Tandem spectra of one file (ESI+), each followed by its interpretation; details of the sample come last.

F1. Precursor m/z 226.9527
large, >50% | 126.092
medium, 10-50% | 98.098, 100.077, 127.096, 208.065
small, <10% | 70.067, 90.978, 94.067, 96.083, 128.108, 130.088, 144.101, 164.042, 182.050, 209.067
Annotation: Formula: undetermined. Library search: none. Observed at 14 s.

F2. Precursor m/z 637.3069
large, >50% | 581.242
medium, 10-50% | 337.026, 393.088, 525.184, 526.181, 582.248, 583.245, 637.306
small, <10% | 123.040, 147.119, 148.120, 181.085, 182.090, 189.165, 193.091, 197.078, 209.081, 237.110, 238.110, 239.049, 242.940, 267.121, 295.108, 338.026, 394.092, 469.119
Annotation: Ion formula probably C33H51O8P2+. Observed at 487 s.
Ranked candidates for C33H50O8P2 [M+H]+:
- CC(C)(C)c1ccc(OP2(=O)OCC3(CO2)COP(=O)(Oc2ccc(C(C)(C)C)cc2C(C)(C)C)OC3)c(C(C)(C)C)c1, p=0.47
- none of these, p=0.53
Peaks:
- 637.306: C33H51O8P2+ precursor
- 581.242: C29H43O8P2+ loss of C4H8
- 525.184: C25H35O8P2+
- 469.119: C21H27O8P2+
- 393.088: C15H23O8P2+
- 295.108: C8H25O7P2+
- 147.119: C11H15+

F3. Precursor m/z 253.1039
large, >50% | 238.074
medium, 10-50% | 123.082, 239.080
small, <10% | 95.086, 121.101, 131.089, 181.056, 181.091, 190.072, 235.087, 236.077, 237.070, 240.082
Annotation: By mass alone: 123.082 C8H11O+, 121.101 C9H13+, 95.086 C7H11+. Formula: undetermined. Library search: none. Observed at 308 s.

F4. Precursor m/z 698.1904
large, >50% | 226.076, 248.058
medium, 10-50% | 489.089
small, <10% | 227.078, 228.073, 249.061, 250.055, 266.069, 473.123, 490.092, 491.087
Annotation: Candidate ion formulas, none certain: C28H37NNaO18+ (score 0.11, explains 100%). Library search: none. Observed at 19 s.

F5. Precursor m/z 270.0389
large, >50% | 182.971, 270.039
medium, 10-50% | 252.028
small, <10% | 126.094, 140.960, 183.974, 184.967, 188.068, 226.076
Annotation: Precursor loses H2O to 252.028. Candidate ion formulas, none certain: C7H13NO8P+ (score 0.62, explains 57%). If right, neutral C7H12NO8P, [M+H]+. If C7H13NO8P+: peaks explained: 252.028 C7H11NO7P+, 182.971 C3H4O7P+. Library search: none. Observed at 15 s.

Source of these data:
Study organism: Rhinoceros unicornis
Mass spectrometer: maXis
Study design: Fecal extracts from rhinoceros were analysed by LC-MS/MS before and after fecal microbiota transplant (FMT).
This injection: method: maXis C18 UHPLC positive
Project: SD Zoo - Rhino FMT - Maxis
Accession: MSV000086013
